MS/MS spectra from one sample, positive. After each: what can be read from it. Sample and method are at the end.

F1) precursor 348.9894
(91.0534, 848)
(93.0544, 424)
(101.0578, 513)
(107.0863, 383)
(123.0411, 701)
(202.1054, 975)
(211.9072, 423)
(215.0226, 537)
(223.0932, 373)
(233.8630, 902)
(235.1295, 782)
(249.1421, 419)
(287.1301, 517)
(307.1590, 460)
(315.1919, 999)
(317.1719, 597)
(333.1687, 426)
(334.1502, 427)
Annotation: Fragments with one fitting formula: 107.0863 C8H11+, 93.0544 C3H9O3+, 91.0534 C7H7+. Elutes at 1037 s.

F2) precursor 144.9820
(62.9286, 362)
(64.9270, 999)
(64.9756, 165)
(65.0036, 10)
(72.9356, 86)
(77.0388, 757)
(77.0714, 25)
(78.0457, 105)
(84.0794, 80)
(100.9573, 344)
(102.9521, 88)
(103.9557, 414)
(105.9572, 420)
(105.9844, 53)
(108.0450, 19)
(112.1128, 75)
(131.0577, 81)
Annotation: Likely inorganic or metal-containing ion. Elutes at 1046 s.

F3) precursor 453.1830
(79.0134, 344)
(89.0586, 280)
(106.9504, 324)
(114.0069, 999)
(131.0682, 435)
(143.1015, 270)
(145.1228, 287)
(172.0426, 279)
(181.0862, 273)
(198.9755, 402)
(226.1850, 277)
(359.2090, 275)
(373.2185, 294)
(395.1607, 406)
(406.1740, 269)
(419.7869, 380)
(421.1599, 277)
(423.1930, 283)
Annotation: Mass differences fit HPO3 to 373.2185. Fragments with one fitting formula: 145.1228 C8H17O2+. Elutes at 1046 s.

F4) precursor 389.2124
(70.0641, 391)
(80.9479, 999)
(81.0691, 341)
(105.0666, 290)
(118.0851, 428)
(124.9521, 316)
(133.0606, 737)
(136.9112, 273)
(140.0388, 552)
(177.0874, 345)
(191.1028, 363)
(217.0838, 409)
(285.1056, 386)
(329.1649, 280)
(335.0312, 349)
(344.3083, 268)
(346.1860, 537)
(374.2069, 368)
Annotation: Fragments with one fitting formula: 81.0691 C6H9+, 70.0641 C4H8N+. Elutes at 1048 s.

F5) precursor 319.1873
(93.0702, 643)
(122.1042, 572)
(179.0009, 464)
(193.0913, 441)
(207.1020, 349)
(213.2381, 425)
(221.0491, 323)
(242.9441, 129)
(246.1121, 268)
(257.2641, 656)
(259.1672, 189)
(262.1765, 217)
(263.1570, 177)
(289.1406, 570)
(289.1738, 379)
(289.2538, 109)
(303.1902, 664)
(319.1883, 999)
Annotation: Mass differences fit C2H4O2 to 259.1672. Fragments with one fitting formula: 93.0702 C7H9+. Elutes at 1048 s.

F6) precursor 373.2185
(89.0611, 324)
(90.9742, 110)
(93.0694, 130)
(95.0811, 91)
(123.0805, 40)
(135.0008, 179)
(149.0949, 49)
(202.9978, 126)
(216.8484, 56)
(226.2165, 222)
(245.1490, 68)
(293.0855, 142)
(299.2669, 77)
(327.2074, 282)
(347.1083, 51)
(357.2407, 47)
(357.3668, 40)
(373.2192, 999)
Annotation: Fragments with one fitting formula: 123.0805 C8H11O+, 93.0694 C7H9+. Elutes at 1049 s.

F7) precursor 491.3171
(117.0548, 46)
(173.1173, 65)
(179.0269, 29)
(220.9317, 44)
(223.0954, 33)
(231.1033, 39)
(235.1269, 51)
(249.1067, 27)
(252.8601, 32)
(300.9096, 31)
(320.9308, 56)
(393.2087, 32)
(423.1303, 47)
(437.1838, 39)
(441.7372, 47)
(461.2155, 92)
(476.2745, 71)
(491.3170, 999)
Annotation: Fragments with one fitting formula: 173.1173 C9H17O3+, 117.0548 C5H9O3+. Elutes at 1051 s.

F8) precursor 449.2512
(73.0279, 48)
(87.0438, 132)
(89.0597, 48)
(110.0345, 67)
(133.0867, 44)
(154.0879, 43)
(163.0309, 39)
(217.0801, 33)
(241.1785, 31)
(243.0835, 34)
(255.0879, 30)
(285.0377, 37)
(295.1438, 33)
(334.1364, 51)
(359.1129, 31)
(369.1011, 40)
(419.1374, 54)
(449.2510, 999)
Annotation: Fragments with one fitting formula: 133.0867 C6H13O3+, 110.0345 C4H4N3O+, 89.0597 C4H9O2+, 87.0438 C4H7O2+, 73.0279 C3H5O2+. Elutes at 1051 s.

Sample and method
Source: Homo sapiens
Instrument: 6540 Q-TOF LC/MS
Preparation in this study: Intracellular metabolites extracted with cold acetonitrile/water and methanol:ACN:water; HSS T3 C18 reversed-phase UPLC, Agilent 6540 Q-TOF, positive mode, data-dependent MS/MS.
Sample metadata: material: MAIT cells (CD161+ TCR Va7.2+), intracellular extract; time: 16 h; treatment: IL-12/IL-18 plus anti-CD3/CD28
Project: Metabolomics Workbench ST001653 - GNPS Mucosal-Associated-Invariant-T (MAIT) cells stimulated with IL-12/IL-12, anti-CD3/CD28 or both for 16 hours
